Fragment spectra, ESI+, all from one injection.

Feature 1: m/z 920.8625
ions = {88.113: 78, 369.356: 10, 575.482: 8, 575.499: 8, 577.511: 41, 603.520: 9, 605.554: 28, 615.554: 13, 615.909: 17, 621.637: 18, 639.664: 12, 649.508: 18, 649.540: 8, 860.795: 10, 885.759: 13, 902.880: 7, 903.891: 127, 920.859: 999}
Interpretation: Composition C58H114NO6+; not identified further. Observed at 10.6 min.

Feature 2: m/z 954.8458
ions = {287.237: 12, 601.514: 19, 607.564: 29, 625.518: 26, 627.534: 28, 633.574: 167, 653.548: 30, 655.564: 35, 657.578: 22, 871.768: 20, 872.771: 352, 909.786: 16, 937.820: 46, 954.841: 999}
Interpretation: Neutral losses: NH3 to 937.820. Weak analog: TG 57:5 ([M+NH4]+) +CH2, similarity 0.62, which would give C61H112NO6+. Observed at 10.8 min.

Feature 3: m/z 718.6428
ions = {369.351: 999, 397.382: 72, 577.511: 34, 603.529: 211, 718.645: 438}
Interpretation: A weak lead: CE 22:4, C49H80O2, [M+NH4]+. A better scan would help confirm this. Observed at 10.8 min.

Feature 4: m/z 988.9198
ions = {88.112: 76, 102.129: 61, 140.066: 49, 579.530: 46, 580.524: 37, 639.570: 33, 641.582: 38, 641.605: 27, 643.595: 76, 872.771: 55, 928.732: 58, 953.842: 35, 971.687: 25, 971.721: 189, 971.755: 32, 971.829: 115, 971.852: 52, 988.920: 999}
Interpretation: Small ions: 102.129 C6H16N+, 88.112 C5H14N+. Observed at 10.9 min.

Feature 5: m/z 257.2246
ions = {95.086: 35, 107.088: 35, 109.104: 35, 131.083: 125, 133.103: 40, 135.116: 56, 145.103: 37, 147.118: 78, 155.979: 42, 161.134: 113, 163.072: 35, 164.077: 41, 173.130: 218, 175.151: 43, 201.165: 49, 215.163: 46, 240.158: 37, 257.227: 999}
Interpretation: Best ion formula, uncertain: C19H29+. A better scan would help confirm this. Observed at 10.9 min.

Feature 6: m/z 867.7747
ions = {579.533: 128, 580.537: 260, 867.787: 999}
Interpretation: Composition C55H104NaO5+; not identified further. Another ion of the same compound would help confirm this. Observed at 10.9 min.

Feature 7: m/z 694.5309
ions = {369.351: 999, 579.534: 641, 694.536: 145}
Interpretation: A weak lead: PA 34:0, C37H73O8P, [M+NH4]+. Observed at 11.0 min.

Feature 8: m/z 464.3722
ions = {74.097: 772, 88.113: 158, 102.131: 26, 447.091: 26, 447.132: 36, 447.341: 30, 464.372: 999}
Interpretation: Fragment formulas: 88.113 C5H14N+, 74.097 C4H12N+. Best ion formula, uncertain: C28H50NO4+. Likely class: Steroids and steroid derivatives. Observed at 11.1 min.

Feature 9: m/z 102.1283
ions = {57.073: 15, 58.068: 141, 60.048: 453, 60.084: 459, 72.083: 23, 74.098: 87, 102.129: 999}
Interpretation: Neutral losses: C2H4 to 74.098. Best ion formula, uncertain: C6H16N+. Some main peaks are unassigned, so the spectrum may be mixed. Observed at 11.2 min.

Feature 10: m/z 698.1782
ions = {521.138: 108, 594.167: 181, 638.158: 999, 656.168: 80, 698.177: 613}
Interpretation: Neutral losses: C2H4O2 to 638.158. Ranked ion formulas (unconfirmed): C26H36NO21+ (100% of fragment height). Observed at 11.2 min.

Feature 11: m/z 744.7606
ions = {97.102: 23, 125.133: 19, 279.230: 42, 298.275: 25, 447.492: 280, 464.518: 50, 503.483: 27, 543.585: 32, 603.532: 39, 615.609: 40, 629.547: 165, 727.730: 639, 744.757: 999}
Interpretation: Assigned ions: 727.730 C50H95O2+, 615.609 C42H79O2+, 543.585 C39H75+, 503.483 C34H63O2+, 464.518 C32H66N+, 447.492 C32H63+. C50H98NO2+; most likely C50H94O2 as [M+NH4]+. No structure assigned. Observed at 11.4 min.
Possible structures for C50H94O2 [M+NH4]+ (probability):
- dotriacontyl (9Z,12Z,15Z)-octadeca-9,12,15-trienoate, CCC=CCC=CCC=CCCCCCCCC(=O)OCCCCCCCCCCCCCCCCCCCCCCCCCCCCCCCC: 28%
- CCC=CCC=CCC=CCCCCCCCC(=O)OCCCCCCCCCCCCCCCCCCCCCCCCCCCCC(C)CC: 8%
- CCC=CCC=CCC=CCCCCCCCC(=O)OCCCCCCCCCCCCCCCCCCCCCCCCCCCCCC(C)C: 7%
- none of these: 57%

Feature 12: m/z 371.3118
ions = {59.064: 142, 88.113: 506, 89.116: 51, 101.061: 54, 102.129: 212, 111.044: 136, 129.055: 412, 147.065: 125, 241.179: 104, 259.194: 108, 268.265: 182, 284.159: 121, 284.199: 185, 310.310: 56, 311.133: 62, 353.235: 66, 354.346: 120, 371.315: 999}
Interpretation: Small ions: 129.055 C6H9O3+, 102.129 C6H16N+, 101.061 C5H9O2+. Observed at 12.1 min.

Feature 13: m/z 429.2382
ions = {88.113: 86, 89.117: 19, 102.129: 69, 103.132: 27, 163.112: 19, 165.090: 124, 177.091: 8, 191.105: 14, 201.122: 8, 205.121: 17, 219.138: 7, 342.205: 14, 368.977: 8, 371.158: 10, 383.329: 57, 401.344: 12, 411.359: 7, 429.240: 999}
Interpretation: Small ions: 102.129 C6H16N+, 88.113 C5H14N+. Observed at 12.4 min.

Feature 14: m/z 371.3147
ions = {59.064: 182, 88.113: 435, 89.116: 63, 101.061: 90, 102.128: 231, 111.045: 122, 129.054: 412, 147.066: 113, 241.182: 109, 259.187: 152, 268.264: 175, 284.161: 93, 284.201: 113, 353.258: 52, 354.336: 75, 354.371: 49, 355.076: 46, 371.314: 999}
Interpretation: Small ions: 102.128 C6H16N+, 101.061 C5H9O2+, 88.113 C5H14N+. Observed at 12.9 min.

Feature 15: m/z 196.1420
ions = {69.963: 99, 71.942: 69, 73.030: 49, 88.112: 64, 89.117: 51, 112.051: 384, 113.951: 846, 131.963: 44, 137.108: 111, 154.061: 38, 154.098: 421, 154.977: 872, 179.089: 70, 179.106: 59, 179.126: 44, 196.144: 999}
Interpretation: Small ions: 88.112 C5H14N+. Observed at 13.1 min.

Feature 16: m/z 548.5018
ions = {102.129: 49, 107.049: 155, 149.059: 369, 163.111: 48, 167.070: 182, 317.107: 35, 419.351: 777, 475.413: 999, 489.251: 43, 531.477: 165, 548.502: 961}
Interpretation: Neutral losses: NH3 to 531.477. Likely Irganox 1076, CCCCCCCCCCCCCCCCCCOC(=O)CCc1cc(C(C)(C)C)c(O)c(C(C)(C)C)c1 or a close isomer (C35H62O3, [M+NH4]+). Likely class: Fatty Acyls. Observed at 13.4 min.
Possible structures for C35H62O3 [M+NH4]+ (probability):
- Irganox 1076, CCCCCCCCCCCCCCCCCCOC(=O)CCc1cc(C(C)(C)C)c(O)c(C(C)(C)C)c1: 43%
- octadecyl 3-(2,3-ditert-butyl-4-hydroxyphenyl)propanoate, CCCCCCCCCCCCCCCCCCOC(=O)CCc1ccc(O)c(C(C)(C)C)c1C(C)(C)C: 3%
- none of these: 54%

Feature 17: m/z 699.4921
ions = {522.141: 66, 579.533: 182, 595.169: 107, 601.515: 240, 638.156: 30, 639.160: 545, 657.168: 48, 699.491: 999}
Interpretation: Neutral losses: H3PO4 to 601.515. Best ion formula, uncertain: C37H73NaO8P+. Observed at 13.8 min.

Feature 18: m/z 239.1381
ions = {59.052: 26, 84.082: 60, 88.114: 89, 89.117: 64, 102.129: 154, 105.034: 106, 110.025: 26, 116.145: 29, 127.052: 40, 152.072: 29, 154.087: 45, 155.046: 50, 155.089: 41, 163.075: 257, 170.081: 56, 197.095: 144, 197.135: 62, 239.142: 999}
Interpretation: Small ions: 102.129 C6H16N+, 84.082 C5H10N+. Possible markers: 84.082 (lysine or pipecolate immonium). Observed at 14.1 min.

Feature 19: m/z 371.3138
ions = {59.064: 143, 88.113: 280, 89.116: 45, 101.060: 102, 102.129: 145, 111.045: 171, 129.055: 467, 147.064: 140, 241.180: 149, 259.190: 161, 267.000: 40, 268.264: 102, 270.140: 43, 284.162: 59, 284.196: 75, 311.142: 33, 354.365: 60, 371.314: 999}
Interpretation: Best ion formula, uncertain: C22H43O4+. Likely class: Fatty Acyls. A better scan would help confirm this. Observed at 14.3 min.
Possible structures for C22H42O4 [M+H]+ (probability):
- Dioctyl adipate, CCCCCCCCOC(=O)CCCCC(=O)OCCCCCCCC: 26%
- Di(2-ethylhexyl) adipate, CCCCC(CC)COC(=O)CCCCC(=O)OCC(CC)CCCC: 15%
- none of these: 59%

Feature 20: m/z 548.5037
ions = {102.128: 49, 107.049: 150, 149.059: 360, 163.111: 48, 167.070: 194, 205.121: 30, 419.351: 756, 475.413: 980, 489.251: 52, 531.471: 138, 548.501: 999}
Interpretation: Likely Irganox 1076, CCCCCCCCCCCCCCCCCCOC(=O)CCc1cc(C(C)(C)C)c(O)c(C(C)(C)C)c1 or a close isomer (C35H62O3, [M+NH4]+). Likely class: Fatty Acyls. Observed at 14.9 min.
Possible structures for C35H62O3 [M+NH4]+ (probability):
- Irganox 1076, CCCCCCCCCCCCCCCCCCOC(=O)CCc1cc(C(C)(C)C)c(O)c(C(C)(C)C)c1: 43%
- octadecyl 3-(2,3-ditert-butyl-4-hydroxyphenyl)propanoate, CCCCCCCCCCCCCCCCCCOC(=O)CCc1ccc(O)c(C(C)(C)C)c1C(C)(C)C: 3%
- none of these: 54%

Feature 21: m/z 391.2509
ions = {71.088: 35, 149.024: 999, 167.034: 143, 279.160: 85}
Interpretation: Ranked ion formulas (unconfirmed): C20H39O5S+ (68% of fragment height). Observed at 15.2 min.

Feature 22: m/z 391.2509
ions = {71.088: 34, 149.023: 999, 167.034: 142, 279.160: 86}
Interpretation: Ranked ion formulas (unconfirmed): C20H39O5S+ (68% of fragment height). Observed at 15.6 min.

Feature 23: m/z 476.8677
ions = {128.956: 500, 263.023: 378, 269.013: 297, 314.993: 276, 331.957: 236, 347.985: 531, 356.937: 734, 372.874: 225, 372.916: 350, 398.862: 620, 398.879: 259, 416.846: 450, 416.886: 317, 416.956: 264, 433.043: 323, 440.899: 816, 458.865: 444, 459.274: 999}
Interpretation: Unassigned. Observed at 15.7 min.

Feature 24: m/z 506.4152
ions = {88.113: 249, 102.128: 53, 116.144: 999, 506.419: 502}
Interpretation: Small ions: 116.144 C7H18N+, 102.128 C6H16N+. Observed at 15.8 min.

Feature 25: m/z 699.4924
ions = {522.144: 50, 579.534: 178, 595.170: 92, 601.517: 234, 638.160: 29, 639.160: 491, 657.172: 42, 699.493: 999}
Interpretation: Neutral losses: H3PO4 to 601.517. Fragments: 601.517 C37H70NaO4+, 579.534 C35H72NaO4+. Best ion formula, uncertain: C37H73NaO8P+. Observed at 16.0 min.

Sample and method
Sample origin: Homo sapiens
Material: plasma
Method: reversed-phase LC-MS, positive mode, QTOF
Clinical group: scleroderma, high risk, normal pulmonary pressures
Treatment: rest
Title: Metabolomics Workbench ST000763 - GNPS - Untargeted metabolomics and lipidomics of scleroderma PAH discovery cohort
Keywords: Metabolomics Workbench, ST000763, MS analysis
